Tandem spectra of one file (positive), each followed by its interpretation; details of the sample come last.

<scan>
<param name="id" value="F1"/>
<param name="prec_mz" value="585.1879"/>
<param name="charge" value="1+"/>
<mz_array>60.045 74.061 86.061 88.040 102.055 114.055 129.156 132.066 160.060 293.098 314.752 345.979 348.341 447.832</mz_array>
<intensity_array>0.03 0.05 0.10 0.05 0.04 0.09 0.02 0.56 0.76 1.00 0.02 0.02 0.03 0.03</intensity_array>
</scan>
Peaks explained: 160.060 C6H10NO4+, 132.066 C5H10NO3+. The ion is C20H33N4O16+. Retention 1.0 min.

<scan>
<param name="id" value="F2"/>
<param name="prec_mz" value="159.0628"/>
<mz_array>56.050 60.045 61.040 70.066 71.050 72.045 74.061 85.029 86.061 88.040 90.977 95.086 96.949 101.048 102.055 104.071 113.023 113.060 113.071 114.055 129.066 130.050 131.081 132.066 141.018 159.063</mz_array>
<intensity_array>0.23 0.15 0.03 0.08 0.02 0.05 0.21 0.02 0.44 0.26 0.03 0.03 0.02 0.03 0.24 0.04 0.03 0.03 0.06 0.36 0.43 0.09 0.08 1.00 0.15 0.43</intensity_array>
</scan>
The ion is C5H12NaO4+. This ion alone may not settle the call. Some main peaks are unassigned, so the spectrum may be mixed. Retention 1.0 min.

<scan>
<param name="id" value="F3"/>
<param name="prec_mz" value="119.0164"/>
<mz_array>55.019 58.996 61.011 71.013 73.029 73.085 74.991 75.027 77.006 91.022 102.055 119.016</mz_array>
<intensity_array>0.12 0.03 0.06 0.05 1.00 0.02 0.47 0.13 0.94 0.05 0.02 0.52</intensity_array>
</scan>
Precursor loses C2H2O to 77.006, CO2 to 75.027. Retention 1.0 min.

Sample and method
Organism or sample type: Homo sapiens
Study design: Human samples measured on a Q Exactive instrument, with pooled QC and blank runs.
Method: Q Exactive
Study: data grenoble-08-06-2020-blabla
Tags: chu
Accession: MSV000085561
